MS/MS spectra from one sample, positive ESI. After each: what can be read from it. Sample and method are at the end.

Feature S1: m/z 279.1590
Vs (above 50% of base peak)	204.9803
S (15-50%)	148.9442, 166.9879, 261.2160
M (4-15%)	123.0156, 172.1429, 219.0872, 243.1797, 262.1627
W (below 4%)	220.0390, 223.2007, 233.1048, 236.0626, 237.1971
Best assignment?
Composition C16H23O4+; not identified further. This scan alone may not settle the call. Some main peaks are unassigned, so the spectrum may be mixed. Observed at 2047 s.

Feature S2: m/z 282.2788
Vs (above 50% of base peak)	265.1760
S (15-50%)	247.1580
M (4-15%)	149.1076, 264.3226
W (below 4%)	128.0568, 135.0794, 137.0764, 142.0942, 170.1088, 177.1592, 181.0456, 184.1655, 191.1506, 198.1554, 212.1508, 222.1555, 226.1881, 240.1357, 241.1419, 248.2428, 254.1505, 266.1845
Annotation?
Best ion formula, uncertain: C18H36NO+. Some main peaks are unassigned, so the spectrum may be mixed. Observed at 2013 s.

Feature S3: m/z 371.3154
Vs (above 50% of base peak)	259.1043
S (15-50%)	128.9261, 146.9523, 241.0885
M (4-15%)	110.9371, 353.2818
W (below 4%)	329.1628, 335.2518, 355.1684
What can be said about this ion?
Composition C22H43O4+; not identified further. This scan alone may not settle the call. Some main peaks are unassigned, so the spectrum may be mixed. Observed at 1984 s.

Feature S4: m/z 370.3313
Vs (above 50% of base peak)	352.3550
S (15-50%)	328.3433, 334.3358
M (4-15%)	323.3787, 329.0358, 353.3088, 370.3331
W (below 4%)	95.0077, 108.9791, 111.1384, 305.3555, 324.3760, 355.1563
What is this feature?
Composition C22H44NO3+; not identified further. This scan alone may not settle the call. Some main peaks are unassigned, so the spectrum may be mixed. Observed at 1988 s.

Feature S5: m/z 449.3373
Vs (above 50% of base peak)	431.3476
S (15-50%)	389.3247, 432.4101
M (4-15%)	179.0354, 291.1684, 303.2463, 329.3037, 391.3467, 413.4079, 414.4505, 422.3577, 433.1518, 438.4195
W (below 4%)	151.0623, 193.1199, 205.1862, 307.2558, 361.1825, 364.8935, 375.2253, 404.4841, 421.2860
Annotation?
Best ion formula, uncertain: C26H45N2O4+. This scan alone may not settle the call. Some main peaks are unassigned, so the spectrum may be mixed. Observed at 1983 s.

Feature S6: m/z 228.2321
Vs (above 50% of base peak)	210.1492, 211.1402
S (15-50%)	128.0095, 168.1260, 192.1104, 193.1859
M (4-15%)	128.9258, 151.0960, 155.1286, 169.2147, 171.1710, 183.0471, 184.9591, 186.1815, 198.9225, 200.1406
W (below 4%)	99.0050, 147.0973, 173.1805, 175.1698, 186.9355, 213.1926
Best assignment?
Best ion formula, uncertain: C14H30NO+. This scan alone may not settle the call. Observed at 2035 s.

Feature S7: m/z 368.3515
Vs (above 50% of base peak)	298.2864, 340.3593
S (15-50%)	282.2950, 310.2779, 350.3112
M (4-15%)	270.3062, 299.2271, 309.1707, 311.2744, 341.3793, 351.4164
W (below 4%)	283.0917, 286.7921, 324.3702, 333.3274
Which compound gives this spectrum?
Composition C23H46NO2+; not identified further. This scan alone may not settle the call. Observed at 2022 s.

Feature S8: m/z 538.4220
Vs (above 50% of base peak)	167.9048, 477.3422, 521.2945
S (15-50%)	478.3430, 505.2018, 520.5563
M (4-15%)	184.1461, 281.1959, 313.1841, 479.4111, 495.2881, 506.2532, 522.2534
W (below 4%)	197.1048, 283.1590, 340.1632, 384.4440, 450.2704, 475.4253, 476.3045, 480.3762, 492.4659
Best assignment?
Composition C28H61NO6P+; not identified further. This scan alone may not settle the call. Observed at 1955 s.

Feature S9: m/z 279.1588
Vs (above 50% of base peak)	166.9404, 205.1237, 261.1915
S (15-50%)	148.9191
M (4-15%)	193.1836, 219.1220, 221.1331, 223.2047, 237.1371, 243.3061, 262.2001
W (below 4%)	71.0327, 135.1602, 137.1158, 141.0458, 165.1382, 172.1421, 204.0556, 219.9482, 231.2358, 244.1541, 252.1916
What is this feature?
Composition C16H23O4+; not identified further. This scan alone may not settle the call. Observed at 1985 s.

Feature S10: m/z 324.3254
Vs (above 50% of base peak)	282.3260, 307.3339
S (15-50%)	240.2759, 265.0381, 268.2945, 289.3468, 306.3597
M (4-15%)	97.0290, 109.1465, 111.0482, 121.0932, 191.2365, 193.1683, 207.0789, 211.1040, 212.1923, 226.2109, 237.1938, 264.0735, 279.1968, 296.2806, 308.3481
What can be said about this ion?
Composition C21H42NO+; not identified further. This scan alone may not settle the call. Observed at 2042 s.

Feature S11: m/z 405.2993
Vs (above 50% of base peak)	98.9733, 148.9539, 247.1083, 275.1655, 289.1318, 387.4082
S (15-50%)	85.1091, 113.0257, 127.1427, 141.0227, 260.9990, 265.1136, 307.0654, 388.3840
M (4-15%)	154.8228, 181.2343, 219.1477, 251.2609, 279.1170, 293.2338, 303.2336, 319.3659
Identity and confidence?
Best ion formula, uncertain: C25H41O4+. This scan alone may not settle the call. Some main peaks are unassigned, so the spectrum may be mixed. Observed at 2080 s.

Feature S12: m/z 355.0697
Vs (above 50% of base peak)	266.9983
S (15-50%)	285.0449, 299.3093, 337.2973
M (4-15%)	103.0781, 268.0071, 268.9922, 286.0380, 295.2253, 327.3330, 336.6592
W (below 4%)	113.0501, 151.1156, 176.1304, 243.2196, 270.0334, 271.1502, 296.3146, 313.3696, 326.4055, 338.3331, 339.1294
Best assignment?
Reads as siloxane background ion. This scan alone may not settle the call. Observed at 2026 s.

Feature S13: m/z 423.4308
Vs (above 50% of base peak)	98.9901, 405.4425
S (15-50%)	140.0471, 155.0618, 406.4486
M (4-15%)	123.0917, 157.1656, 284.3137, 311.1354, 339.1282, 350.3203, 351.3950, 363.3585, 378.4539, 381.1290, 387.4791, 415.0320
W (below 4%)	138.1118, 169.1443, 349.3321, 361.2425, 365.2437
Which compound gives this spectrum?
Best ion formula, uncertain: C27H55N2O+. This scan alone may not settle the call. Some main peaks are unassigned, so the spectrum may be mixed. Observed at 1997 s.

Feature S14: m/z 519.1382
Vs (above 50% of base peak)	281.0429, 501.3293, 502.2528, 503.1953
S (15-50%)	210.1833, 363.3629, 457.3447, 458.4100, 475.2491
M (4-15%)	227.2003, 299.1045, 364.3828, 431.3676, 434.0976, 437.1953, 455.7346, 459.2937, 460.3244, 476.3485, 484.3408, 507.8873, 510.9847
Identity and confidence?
Reads as siloxane background ion. This scan alone may not settle the call. Observed at 2004 s.

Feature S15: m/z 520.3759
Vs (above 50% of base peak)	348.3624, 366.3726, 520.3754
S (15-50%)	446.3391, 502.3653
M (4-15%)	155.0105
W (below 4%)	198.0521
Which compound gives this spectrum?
Likely the lipid LPC O-19:2 (C27H54NO6P, [M+H]+). Observed at 1999 s.
Fragment ions: m/z 155.0105 C3H8O5P+; m/z 348.3624 C24H46N+ loss of C3H9O6P; m/z 366.3726 C24H48NO+ loss of C3H7O5P; m/z 446.3391 C24H49NO4P+ loss of C3H6O2; m/z 502.3653 C27H53NO5P+ loss of H2O; m/z 520.3754 C27H55NO6P+ (precursor)

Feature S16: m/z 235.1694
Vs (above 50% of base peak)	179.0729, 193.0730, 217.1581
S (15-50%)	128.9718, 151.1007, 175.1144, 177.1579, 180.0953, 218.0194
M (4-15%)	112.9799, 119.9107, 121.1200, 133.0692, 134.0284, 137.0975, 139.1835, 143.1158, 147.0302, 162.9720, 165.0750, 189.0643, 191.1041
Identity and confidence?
Best ion formula, uncertain: C15H23O2+. Observed at 2030 s.

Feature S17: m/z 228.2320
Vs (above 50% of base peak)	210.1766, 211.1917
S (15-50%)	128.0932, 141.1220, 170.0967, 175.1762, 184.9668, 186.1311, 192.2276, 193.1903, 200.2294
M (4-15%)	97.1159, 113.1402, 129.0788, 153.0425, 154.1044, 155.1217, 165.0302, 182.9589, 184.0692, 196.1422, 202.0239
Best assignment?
Best ion formula, uncertain: C14H30NO+. This scan alone may not settle the call. Observed at 1972 s.

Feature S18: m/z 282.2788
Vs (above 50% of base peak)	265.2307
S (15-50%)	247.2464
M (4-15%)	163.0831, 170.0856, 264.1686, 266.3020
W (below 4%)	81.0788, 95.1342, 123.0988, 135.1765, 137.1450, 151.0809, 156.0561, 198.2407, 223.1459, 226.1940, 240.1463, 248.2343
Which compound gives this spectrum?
Best ion formula, uncertain: C18H36NO+. Some main peaks are unassigned, so the spectrum may be mixed. Observed at 1952 s.

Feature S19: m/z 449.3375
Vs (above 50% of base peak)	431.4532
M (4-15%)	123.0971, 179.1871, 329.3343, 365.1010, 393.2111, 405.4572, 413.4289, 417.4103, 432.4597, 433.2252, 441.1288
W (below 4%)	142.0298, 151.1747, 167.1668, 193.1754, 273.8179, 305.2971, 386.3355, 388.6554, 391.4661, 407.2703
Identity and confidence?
Best ion formula, uncertain: C26H45N2O4+. This scan alone may not settle the call. Some main peaks are unassigned, so the spectrum may be mixed. Observed at 2046 s.

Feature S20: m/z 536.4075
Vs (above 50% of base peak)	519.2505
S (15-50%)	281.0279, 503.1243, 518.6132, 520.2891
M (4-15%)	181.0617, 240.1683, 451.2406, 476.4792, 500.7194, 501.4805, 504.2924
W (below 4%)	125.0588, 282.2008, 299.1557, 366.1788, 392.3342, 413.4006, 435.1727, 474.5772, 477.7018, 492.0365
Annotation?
Composition C28H59NO6P+; not identified further. This scan alone may not settle the call. Observed at 1950 s.

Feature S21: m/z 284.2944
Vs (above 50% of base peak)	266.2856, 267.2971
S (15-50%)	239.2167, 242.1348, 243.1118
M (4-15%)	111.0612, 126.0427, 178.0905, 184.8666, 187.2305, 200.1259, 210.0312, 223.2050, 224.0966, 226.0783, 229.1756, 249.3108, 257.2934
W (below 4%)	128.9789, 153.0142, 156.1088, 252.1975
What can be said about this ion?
Composition C18H38NO+; not identified further. Observed at 1969 s.

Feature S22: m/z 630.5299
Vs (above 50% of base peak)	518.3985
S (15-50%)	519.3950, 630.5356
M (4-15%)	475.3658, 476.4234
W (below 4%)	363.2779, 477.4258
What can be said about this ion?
Reads as inorganic or metal-containing ion. This scan alone may not settle the call. Observed at 1993 s.

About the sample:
Organism or sample type: Homo sapiens
MS platform: LTQ Orbitrap Velos
Sample metadata: treatment: MERS-CoV expressing RFP infection; time: 0 hours; method: lipidomics, positive mode; material: Calu-3 2B4 cells
Study: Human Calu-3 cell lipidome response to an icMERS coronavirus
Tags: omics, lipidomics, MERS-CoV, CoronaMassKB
